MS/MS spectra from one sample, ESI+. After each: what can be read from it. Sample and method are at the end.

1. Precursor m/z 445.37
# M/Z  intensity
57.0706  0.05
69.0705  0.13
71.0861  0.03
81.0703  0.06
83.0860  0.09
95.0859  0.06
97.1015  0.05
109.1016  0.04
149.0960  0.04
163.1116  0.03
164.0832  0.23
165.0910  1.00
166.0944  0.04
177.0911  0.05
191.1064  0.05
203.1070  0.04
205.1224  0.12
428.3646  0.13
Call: Small ions: 97.1015 C7H13+, 95.0859 C7H11+, 83.0860 C6H11+, 81.0703 C6H9+. It comes off at 490 s.

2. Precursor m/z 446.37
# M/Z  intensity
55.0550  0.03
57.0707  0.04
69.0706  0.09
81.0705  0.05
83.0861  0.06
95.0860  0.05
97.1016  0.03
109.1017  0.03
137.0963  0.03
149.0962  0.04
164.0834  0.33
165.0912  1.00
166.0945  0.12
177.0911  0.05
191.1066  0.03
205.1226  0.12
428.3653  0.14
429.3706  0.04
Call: Small ions: 165.0912 C10H13O2+, 83.0861 C6H11+. It comes off at 490 s.

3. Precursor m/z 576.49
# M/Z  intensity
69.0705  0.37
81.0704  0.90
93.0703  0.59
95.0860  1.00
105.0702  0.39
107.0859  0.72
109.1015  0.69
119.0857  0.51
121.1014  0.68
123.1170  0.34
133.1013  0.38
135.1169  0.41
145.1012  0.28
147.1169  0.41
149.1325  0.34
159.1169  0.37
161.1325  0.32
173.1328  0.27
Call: Small ions: 173.1328 C13H17+, 161.1325 C12H17+, 159.1169 C12H15+, 149.1325 C11H17+, 147.1169 C11H15+, 145.1012 C11H13+, 135.1169 C10H15+, 133.1013 C10H13+, 123.1170 C9H15+, 119.0857 C9H11+, 109.1015 C8H13+, 107.0859 C8H11+, 105.0702 C8H9+, 95.0860 C7H11+, 93.0703 C7H9+, 81.0704 C6H9+. It comes off at 491 s.

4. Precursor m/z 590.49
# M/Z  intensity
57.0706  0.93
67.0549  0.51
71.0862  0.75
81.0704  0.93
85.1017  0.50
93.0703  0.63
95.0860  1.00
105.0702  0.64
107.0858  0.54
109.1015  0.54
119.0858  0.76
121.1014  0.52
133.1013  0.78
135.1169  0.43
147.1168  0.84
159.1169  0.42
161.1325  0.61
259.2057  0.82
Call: Small ions: 161.1325 C12H17+, 159.1169 C12H15+, 147.1168 C11H15+, 135.1169 C10H15+, 133.1013 C10H13+, 119.0858 C9H11+, 109.1015 C8H13+, 107.0858 C8H11+, 105.0702 C8H9+, 95.0860 C7H11+, 93.0703 C7H9+, 85.1017 C6H13+, 81.0704 C6H9+. It comes off at 491 s.

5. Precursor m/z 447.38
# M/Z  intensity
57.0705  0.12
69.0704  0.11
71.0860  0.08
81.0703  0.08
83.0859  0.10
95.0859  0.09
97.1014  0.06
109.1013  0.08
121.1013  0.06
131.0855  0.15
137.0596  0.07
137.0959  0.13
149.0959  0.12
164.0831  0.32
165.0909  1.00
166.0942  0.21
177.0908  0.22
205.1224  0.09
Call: Small ions: 149.0959 C10H13O+, 137.0959 C9H13O+, 131.0855 C10H11+, 109.1013 C8H13+, 97.1014 C7H13+, 95.0859 C7H11+, 83.0859 C6H11+, 81.0703 C6H9+, 71.0860 C5H11+. It comes off at 492 s.

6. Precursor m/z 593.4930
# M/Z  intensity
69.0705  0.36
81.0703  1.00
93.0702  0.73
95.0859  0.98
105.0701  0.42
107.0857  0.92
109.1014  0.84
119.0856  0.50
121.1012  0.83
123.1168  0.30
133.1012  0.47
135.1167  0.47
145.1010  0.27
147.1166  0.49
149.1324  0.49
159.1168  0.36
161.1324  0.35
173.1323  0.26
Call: Small ions: 173.1323 C13H17+, 161.1324 C12H17+, 159.1168 C12H15+, 149.1324 C11H17+, 147.1166 C11H15+, 145.1010 C11H13+, 135.1167 C10H15+, 133.1012 C10H13+, 123.1168 C9H15+, 119.0856 C9H11+, 109.1014 C8H13+, 107.0857 C8H11+, 105.0701 C8H9+, 95.0859 C7H11+, 93.0702 C7H9+, 81.0703 C6H9+. It comes off at 492 s.

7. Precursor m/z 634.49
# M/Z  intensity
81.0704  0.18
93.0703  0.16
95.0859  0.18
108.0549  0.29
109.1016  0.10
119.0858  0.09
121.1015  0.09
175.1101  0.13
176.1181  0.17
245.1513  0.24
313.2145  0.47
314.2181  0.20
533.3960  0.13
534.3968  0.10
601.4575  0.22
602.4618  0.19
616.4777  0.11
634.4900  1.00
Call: Small ions: 119.0858 C9H11+, 109.1016 C8H13+, 95.0859 C7H11+, 93.0703 C7H9+, 81.0704 C6H9+. It comes off at 492 s.

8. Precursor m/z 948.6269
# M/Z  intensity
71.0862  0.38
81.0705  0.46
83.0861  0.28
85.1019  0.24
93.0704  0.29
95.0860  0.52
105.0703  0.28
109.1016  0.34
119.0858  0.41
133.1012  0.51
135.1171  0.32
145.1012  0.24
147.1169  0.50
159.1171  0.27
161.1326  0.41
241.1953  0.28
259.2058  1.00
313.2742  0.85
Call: Small ions: 161.1326 C12H17+, 159.1171 C12H15+, 147.1169 C11H15+, 145.1012 C11H13+, 135.1171 C10H15+, 133.1012 C10H13+, 119.0858 C9H11+, 109.1016 C8H13+, 105.0703 C8H9+, 95.0860 C7H11+, 93.0704 C7H9+. It comes off at 492 s.

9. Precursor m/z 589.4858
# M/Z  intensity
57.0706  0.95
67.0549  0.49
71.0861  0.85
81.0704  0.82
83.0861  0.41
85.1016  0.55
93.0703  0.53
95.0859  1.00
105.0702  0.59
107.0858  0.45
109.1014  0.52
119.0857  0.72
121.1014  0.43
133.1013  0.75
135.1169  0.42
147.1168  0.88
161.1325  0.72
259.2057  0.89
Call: Small ions: 161.1325 C12H17+, 147.1168 C11H15+, 135.1169 C10H15+, 133.1013 C10H13+, 119.0857 C9H11+, 109.1014 C8H13+, 107.0858 C8H11+, 105.0702 C8H9+, 95.0859 C7H11+, 93.0703 C7H9+, 85.1016 C6H13+, 83.0861 C6H11+, 81.0704 C6H9+. It comes off at 493 s.

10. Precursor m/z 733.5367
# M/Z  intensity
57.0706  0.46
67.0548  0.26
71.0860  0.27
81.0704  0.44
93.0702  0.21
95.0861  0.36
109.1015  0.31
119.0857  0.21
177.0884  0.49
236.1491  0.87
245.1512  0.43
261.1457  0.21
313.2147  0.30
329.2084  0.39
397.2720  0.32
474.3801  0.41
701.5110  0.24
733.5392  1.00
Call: Small ions: 119.0857 C9H11+, 109.1015 C8H13+, 95.0861 C7H11+, 93.0702 C7H9+, 81.0704 C6H9+, 71.0860 C5H11+. It comes off at 493 s.

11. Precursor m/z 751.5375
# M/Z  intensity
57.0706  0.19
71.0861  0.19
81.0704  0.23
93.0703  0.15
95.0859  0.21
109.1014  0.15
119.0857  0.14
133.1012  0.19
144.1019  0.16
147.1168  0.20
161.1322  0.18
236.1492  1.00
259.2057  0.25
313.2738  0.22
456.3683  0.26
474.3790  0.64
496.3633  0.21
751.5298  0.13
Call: Small ions: 161.1322 C12H17+, 147.1168 C11H15+, 144.1019 C7H14NO2+, 133.1012 C10H13+, 119.0857 C9H11+, 109.1014 C8H13+, 95.0859 C7H11+, 93.0703 C7H9+, 81.0704 C6H9+. It comes off at 493 s.

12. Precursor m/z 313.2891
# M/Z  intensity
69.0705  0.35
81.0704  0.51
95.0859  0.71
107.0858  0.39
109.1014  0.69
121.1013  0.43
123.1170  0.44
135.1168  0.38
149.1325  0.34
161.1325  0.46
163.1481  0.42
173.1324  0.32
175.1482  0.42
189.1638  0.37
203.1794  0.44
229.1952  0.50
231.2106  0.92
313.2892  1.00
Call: Small ions: 173.1324 C13H17+, 163.1481 C12H19+, 161.1325 C12H17+, 149.1325 C11H17+, 135.1168 C10H15+, 123.1170 C9H15+, 109.1014 C8H13+, 107.0858 C8H11+, 95.0859 C7H11+, 81.0704 C6H9+. It comes off at 493 s.

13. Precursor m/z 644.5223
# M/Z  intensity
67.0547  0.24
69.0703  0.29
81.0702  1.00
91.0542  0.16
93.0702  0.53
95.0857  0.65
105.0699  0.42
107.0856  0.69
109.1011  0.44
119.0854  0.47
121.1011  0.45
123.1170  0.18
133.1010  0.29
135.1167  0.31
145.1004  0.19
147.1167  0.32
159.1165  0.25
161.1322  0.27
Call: Small ions: 147.1167 C11H15+, 135.1167 C10H15+, 133.1010 C10H13+, 123.1170 C9H15+, 119.0854 C9H11+, 109.1011 C8H13+, 107.0856 C8H11+, 105.0699 C8H9+, 95.0857 C7H11+, 93.0702 C7H9+, 91.0542 C7H7+, 81.0702 C6H9+, 69.0703 C5H9+, 67.0547 C5H7+. Possible markers: 91.0542 (benzyl or tropylium). It comes off at 494 s.

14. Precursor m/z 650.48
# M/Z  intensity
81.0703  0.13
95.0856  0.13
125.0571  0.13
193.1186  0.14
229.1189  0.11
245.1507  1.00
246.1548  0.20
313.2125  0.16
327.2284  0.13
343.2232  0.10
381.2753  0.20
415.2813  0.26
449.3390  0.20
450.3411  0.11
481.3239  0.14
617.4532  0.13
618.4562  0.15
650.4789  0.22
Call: Small ions: 95.0856 C7H11+, 81.0703 C6H9+. It comes off at 494 s.

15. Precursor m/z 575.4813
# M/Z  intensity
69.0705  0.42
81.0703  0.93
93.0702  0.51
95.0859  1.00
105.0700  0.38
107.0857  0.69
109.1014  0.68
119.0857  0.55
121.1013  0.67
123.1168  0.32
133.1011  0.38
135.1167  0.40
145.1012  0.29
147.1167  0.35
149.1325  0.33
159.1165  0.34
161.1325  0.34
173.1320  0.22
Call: Small ions: 161.1325 C12H17+, 149.1325 C11H17+, 147.1167 C11H15+, 145.1012 C11H13+, 135.1167 C10H15+, 133.1011 C10H13+, 123.1168 C9H15+, 119.0857 C9H11+, 109.1014 C8H13+, 107.0857 C8H11+, 105.0700 C8H9+, 95.0859 C7H11+, 93.0702 C7H9+, 81.0703 C6H9+. It comes off at 494 s.

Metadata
Organism: Euphorbiaceae
Mass spectrometer: Q-Exactive Plus
Preparation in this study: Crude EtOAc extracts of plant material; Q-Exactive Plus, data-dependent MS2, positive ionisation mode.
Method: Q-Exactive Plus, ddMS2, positive mode
Extract: ethyl acetate
Material: plant crude extract
Setting: New Caledonia
Study: New Caledonian Euphorbiaceae part1
MassIVE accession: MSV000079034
